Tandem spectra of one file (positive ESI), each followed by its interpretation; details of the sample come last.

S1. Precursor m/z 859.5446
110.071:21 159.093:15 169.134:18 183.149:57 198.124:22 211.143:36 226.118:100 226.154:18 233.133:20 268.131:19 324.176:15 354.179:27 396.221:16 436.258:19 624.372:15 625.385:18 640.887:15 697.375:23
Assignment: Low-mass fragments fit 169.134 C9H17N2O+, 110.071 C5H8N3+. Possible markers: 110.071 (histidine immonium). Eluted at 5.2 min.

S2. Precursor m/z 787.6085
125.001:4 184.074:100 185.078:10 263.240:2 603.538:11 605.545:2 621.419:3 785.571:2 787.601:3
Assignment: The ion is C44H85NO8P+. Class: Glycerophospholipids. What was isolated is the M+1 isotope of that ion. Estimated probability 0.98. Eluted at 9.6 min.

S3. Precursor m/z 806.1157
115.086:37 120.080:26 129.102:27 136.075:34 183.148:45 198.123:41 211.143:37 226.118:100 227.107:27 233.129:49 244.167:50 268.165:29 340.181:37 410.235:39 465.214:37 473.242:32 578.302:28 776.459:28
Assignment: Low-mass fragments fit 115.086 C5H11N2O+. Eluted at 4.8 min.

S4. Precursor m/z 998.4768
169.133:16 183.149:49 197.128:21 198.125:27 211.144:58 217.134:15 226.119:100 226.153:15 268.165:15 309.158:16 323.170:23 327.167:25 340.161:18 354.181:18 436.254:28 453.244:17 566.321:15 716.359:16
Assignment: Not annotated. Eluted at 5.0 min.

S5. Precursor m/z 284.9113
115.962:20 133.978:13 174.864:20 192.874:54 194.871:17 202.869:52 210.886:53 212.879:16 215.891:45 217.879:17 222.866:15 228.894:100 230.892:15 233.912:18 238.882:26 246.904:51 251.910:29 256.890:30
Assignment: Reads as inorganic or metal-containing ion. Estimated probability 0.65. Eluted at 11.3 min.

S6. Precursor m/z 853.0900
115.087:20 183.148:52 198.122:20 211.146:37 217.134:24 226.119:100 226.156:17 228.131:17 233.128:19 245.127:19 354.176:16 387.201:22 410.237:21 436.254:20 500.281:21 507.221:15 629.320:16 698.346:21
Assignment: Low-mass fragments fit 115.087 C5H11N2O+. Eluted at 5.0 min.

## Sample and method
Sample origin: Homo sapiens
Instrument: maXis
Method: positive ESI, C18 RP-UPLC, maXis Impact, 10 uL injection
Clinical group: healthy
Material: breast milk
Extract: methanol-water (4:1)
